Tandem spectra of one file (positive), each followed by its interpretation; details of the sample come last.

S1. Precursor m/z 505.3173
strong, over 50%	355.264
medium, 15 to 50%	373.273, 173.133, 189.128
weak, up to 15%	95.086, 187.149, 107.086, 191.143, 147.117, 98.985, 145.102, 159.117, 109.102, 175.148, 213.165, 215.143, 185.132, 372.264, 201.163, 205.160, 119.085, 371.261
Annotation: Tentative composition C29H45O7+. Retention 1084 s.
Fragment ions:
- 95.086 = C7H11+
- 107.086 = C8H11+
- 109.102 = C8H13+
- 119.085 = C9H11+
- 145.102 = C11H13+
- 147.117 = C11H15+
- 159.117 = C12H15+
- 173.133 = C13H17+
- 175.148 = C13H19+
- 187.149 = C14H19+
- 189.128 = C13H17O+
- 191.143 = C13H19O+
- 205.160 = C14H21O+
- 213.165 = C16H21+
- 215.143 = C15H19O+
- 355.264 = C24H35O2+

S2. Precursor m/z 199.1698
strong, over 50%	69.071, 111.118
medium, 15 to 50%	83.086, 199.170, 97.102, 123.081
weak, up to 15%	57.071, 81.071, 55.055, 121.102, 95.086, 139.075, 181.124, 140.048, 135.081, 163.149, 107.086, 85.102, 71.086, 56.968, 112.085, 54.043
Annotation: Likely formula C12H22O2 ([M+H]+, ion C12H23O2+). Retention 1112 s.
Fragment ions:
- 55.055 = C4H7+
- 57.071 = C4H9+
- 69.071 = C5H9+
- 71.086 = C5H11+
- 81.071 = C6H9+
- 83.086 = C6H11+
- 85.102 = C6H13+
- 95.086 = C7H11+
- 97.102 = C7H13+
- 107.086 = C8H11+ (loss of C4H12O2)
- 111.118 = C8H15+ (loss of C4H8O2)
- 121.102 = C9H13+ (loss of C3H10O2)
- 163.149 = C12H19+ (loss of 2 H2O)
- 199.170 = precursor

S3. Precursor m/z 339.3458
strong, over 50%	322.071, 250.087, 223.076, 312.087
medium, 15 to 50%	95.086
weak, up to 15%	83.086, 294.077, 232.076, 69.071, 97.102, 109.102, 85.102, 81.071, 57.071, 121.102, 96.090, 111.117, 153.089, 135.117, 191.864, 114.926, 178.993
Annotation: By mass alone: 121.102 C9H13+, 111.117 C8H15+, 109.102 C8H13+, 97.102 C7H13+, 95.086 C7H11+, 85.102 C6H13+, 83.086 C6H11+, 81.071 C6H9+, 69.071 C5H9+, 57.071 C4H9+. Retention 1112 s.

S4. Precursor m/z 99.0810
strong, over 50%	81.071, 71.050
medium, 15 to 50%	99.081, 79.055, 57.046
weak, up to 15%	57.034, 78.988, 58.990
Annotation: Likely formula C6H10O ([M+H]+, ion C6H11O+). Retention 1132 s.
Chance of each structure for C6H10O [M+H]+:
- 1-cyclopropylprop-1-en-1-ol, CC=C(O)C1CC1 25%
- something else 75%
Fragment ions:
- 57.034 = C3H5O+ (loss of C3H6)
- 71.050 = C4H7O+ (loss of C2H4)
- 81.071 = C6H9+ (loss of H2O)
- 99.081 = precursor

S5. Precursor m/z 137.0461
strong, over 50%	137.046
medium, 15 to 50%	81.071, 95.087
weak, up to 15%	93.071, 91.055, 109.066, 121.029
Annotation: Ion formula C5H5N4O+; adduct and structure open. Retention 1139 s.

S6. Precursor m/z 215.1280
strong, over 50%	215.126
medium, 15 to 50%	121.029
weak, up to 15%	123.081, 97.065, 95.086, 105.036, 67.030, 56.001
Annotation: By mass alone: 97.065 C6H9O+, 95.086 C7H11+. Retention 1145 s.

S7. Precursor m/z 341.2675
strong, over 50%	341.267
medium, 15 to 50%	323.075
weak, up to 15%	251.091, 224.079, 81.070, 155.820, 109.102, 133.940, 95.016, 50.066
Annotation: Ion formula C18H38NaO4+; adduct and structure open. Another ion of the same compound would help confirm this. Retention 1147 s.

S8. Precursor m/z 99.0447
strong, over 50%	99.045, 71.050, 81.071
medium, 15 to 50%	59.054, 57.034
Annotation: Likely formula C5H6O2 ([M+H]+, ion C5H7O2+). This scan alone may not settle the call. Retention 1170 s.
Chance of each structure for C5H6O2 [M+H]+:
- 3,3-dimethylcyclopropane-1,2-dione, CC1(C)C(=O)C1=O 6%
- 1-(3-methyloxiren-2-yl)ethanone, CC(=O)C1=C(C)O1 3%
- CC1C=CC(=O)O1 3%
- something else 88%
Fragment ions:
- 57.034 = C3H5O+ (loss of C2H2O)
- 71.050 = C4H7O+ (loss of CO)
- 99.045 = precursor

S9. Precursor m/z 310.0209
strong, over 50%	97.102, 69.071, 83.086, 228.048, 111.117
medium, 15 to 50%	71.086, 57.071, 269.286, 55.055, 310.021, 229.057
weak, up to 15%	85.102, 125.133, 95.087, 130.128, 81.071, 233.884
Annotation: Candidate ion formulas, none certain: C7H13NNaO9S+ (score 0.13, explains 77%); C7H15NNaO7P2+ (score 0.10, explains 77%). By mass alone: 97.102 C7H13+, 95.087 C7H11+, 85.102 C6H13+, 83.086 C6H11+, 81.071 C6H9+, 71.086 C5H11+, 69.071 C5H9+, 57.071 C4H9+, 55.055 C4H7+. Retention 1173 s.

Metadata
Sample origin: Mus musculus
Instrument: Q-Exactive
Preparation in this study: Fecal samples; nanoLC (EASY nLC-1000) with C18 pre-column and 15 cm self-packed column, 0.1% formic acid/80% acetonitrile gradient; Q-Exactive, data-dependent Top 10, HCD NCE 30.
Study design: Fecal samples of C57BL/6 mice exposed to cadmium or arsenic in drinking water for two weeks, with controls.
Strain: C57BL/6
Method: nanoLC Q-Exactive positive DDA
Time: 2 weeks exposure
Material: feces
Medium: drinking water
Title: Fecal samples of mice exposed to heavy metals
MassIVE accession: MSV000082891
